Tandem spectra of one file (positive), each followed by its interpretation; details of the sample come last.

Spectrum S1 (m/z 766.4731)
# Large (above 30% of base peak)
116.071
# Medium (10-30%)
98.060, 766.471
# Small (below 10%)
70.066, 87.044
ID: Best ion formula, uncertain: C41H68NO12+. Estimated probability 0.53. Elutes at 280 s.
Peaks:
- 98.060: C5H8NO+
- 116.071: C5H10NO2+
- 766.471: C41H68NO12+ (precursor)

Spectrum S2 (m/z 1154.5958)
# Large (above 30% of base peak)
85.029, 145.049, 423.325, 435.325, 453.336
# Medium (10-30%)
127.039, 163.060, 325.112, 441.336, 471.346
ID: Ion C54H92NO25+, likely [M+NH4]+ of C54H88O25; structure open. Estimated probability 0.77. Elutes at 281 s.
Peaks:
- 85.029: C4H5O2+
- 145.049: C6H9O4+
- 163.060: C6H11O5+
- 325.112: C12H21O10+
- 423.325: C29H43O2+
- 435.325: C30H43O2+
- 441.336: C29H45O3+
- 453.336: C30H45O3+
- 471.346: C30H47O4+

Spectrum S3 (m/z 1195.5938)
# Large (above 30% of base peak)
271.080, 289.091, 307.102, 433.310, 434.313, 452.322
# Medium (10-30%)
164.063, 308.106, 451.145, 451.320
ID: Ion formula C56H92NO26+; adduct and structure open. What was isolated is the M+1 isotope of that ion. Estimated probability 0.95. Elutes at 282 s.

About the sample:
Source: Hechtia texensis
Mass spectrometer: Orbitrap Fusion
Setting: botanical garden, adult live plants
Material: flower
Data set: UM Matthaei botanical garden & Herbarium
Tags: Plant peptides
MassIVE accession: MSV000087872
